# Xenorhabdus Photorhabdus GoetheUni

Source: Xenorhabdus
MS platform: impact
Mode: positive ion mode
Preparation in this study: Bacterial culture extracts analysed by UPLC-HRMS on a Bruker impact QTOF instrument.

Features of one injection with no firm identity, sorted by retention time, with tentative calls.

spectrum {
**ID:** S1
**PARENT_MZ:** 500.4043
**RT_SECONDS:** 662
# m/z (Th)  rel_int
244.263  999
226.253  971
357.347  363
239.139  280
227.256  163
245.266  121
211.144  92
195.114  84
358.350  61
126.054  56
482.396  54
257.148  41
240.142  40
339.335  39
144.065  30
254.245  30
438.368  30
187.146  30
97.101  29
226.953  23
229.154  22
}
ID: Ion formula probably C27H54N3O5+. (p = 0.61).
Fragment ions: 244.263: C15H34NO+ | 226.253: C15H32N+ | 195.114: C15H15+ | 126.054: C6H8NO2+

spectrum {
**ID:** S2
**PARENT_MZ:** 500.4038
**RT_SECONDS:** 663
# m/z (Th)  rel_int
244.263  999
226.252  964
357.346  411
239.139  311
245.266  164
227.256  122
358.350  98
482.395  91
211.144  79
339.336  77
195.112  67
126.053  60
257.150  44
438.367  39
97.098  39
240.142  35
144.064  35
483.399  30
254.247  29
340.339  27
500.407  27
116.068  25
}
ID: Ion formula probably C27H54N3O5+. (p = 0.61).
Fragment ions: 482.395: C27H52N3O4+ | 339.336: C21H43N2O+ | 244.263: C15H34NO+ | 226.252: C15H32N+ | 195.112: C10H15N2O2+ | 126.053: C6H8NO2+

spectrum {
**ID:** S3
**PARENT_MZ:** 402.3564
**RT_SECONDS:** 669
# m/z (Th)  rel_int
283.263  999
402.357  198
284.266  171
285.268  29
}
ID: Likely 2-hexadecanoyloxyethyl-bis(2-hydroxyethyl)-methylazanium, CCCCCCCCCCCCCCCC(=O)OCC[N+](C)(CCO)CCO or a close isomer (C23H48NO4, [M]+). (p = 0.70).
Structure candidates, most likely first: 0.70 2-hexadecanoyloxyethyl-bis(2-hydroxyethyl)-methylazanium, CCCCCCCCCCCCCCCC(=O)OCC[N+](C)(CCO)CCO as [M]+ | 0.05 2-[2-[2-(methylamino)ethoxy]ethoxy]ethyl hexadecanoate, CCCCCCCCCCCCCCCC(=O)OCCOCCOCCNC as [M+H]+ | 0.25 other
Fragment ions: 402.357: precursor | 283.263: C18H35O2+

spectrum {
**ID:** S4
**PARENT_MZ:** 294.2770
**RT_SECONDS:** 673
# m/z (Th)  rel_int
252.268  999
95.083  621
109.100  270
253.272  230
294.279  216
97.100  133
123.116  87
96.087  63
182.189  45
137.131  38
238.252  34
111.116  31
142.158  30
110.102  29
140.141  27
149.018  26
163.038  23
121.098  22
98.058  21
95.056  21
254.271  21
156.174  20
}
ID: Candidate ion formulas, none certain: C19H36NO+ (score 0.80, explains 83%). If right, neutral C19H35NO, [M+H]+. If C19H36NO+: fragments: 252.268 C17H34N+, 182.189 C12H24N+, 123.116 C9H15+, 109.100 C8H13+, 97.100 C7H13+, 95.083 C7H11+. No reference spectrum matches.

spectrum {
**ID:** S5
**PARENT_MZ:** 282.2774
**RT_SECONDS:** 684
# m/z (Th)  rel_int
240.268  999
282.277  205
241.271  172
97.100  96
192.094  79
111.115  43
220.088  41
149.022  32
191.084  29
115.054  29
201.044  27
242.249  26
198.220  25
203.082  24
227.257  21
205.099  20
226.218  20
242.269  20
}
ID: Ion formula probably C18H36NO+. A better scan would help confirm this. (p = 0.87).
Fragment ions: 282.277: precursor | 240.268: C16H34N+ | 111.115: C8H15+ | 97.100: C7H13+

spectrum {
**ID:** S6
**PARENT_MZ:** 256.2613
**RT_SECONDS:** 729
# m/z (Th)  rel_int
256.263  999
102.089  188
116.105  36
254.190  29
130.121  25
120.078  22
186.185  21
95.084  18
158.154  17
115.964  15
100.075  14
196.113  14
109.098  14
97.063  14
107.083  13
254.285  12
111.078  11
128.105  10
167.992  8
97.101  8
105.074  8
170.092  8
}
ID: C16H34NO+; most likely C16H33NO as [M+H]+. No structure assigned. Likely class: Fatty Acyls. (p = 0.96).
Structure candidates for C16H33NO [M+H]+, most likely first: 0.10 Palmitamide, CCCCCCCCCCCCCCCC(N)=O | 0.05 N,N-dimethyltetradecanamide, CCCCCCCCCCCCCC(=O)N(C)C | 0.04 N-methylpentadecanamide, CCCCCCCCCCCCCCC(=O)NC | 0.81 other
Fragment ions: 256.263: precursor | 186.185: C11H24NO+ | 158.154: C9H20NO+ | 130.121: C7H16NO+ | 128.105: C7H14NO+ | 116.105: C6H14NO+ | 111.078: C7H11O+ | 109.098: C8H13+ | 107.083: C8H11+ | 102.089: C5H12NO+ | 100.075: C5H10NO+ | 97.101: C7H13+ | 97.063: C6H9O+ | 95.084: C7H11+

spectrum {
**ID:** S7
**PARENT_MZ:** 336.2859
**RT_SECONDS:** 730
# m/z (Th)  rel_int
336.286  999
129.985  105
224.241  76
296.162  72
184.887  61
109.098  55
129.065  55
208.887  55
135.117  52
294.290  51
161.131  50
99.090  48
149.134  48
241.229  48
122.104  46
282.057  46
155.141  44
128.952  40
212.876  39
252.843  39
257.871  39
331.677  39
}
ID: The ion is C19H39NNaO2+. Another ion of the same compound would help confirm this.

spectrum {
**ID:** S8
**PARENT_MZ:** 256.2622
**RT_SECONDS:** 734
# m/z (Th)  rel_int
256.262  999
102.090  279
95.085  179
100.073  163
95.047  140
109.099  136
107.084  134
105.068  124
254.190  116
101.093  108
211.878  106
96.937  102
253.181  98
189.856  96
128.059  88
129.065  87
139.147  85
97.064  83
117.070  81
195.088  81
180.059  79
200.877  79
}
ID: Ion formula probably C16H34NO+.

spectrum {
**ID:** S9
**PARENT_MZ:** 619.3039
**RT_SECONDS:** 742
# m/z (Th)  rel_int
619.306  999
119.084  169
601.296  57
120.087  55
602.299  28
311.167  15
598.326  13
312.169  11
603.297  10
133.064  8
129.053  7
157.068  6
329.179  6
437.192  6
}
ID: Candidate ion formulas, none certain: C28H47N2O13+ (score 0.18, explains 85%). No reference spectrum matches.

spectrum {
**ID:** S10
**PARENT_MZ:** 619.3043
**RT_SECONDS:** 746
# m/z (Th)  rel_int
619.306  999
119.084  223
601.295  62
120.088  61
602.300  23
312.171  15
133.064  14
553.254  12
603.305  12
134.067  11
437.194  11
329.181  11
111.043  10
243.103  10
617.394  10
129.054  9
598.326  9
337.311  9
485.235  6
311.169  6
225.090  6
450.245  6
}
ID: Precursor loses H2O to 601.295. Candidate ion formulas, none certain: C35H41F2N4O4+ (score 0.86, explains 93%). If right, neutral C35H40F2N4O4, [M+H]+. If C35H41F2N4O4+: fragment formulas: 601.295 C35H39F2N4O3+, 129.054 C6H9O3+. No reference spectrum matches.

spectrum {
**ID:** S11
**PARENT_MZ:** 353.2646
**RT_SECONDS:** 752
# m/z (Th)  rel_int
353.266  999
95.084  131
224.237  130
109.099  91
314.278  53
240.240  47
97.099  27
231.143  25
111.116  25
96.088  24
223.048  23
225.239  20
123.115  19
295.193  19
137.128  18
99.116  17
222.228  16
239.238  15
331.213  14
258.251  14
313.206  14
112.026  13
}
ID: Ion formula probably C19H38NaO4+. Another ion of the same compound would help confirm this. (p = 0.87).
Fragment ions: 353.266: precursor | 111.116: C8H15+ | 99.116: C7H15+ | 97.099: C7H13+

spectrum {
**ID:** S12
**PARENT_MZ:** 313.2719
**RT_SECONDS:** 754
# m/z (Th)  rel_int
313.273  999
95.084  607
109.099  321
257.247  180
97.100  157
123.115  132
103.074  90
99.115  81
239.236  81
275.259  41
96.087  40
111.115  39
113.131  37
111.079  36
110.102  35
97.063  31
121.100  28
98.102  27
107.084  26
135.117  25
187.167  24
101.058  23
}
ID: Probably MG 16:0, C19H38O4, as [M+H-H2O]+. (p = 0.72).
Fragment ions: 313.273: precursor | 257.247: C16H33O2+ | 239.236: C16H31O+ | 135.117: C10H15+ | 123.115: C9H15+ | 121.100: C9H13+ | 113.131: C8H17+ | 111.115: C8H15+ | 111.079: C7H11O+ | 109.099: C8H13+ | 107.084: C8H11+ | 103.074: C5H11O2+ | 99.115: C7H15+ | 97.100: C7H13+ | 97.063: C6H9O+ | 95.084: C7H11+

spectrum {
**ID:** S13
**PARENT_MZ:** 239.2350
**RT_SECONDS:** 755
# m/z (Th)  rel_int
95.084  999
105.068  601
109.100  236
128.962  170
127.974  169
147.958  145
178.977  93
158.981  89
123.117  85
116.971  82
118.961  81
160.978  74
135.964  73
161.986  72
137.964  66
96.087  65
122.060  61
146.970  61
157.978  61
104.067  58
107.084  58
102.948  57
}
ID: Ion formula probably C16H31O+. (p = 0.86).
Structure candidates for C16H30O [M+H]+, most likely first: 0.47 Muscone, CC1CCCCCCCCCCCCC(=O)C1 | 0.05 1-nonyl-8-oxabicyclo[3.2.1]octane, CCCCCCCCCC12CCCC(CC1)O2 | 0.48 other
Fragment ions: 123.117: C9H15+ | 109.100: C8H13+ | 107.084: C8H11+ | 95.084: C7H11+

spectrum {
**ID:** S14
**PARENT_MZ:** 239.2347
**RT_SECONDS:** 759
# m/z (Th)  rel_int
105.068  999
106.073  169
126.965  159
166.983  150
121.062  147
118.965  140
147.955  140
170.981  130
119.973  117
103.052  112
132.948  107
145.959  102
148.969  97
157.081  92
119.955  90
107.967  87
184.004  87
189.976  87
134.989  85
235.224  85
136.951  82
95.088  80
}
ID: Ion formula probably C16H31O+. A better scan would help confirm this. Some main peaks are unassigned, so the spectrum may be mixed.

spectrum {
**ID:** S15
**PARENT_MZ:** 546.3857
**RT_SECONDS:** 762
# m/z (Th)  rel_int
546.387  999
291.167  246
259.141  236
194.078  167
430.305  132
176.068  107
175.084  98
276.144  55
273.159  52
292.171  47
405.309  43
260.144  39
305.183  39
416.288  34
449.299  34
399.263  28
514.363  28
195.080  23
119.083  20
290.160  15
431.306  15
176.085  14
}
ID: Candidate ion formulas, none certain: C27H58NNaO6P+ (score 0.27, explains 100%). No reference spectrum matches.
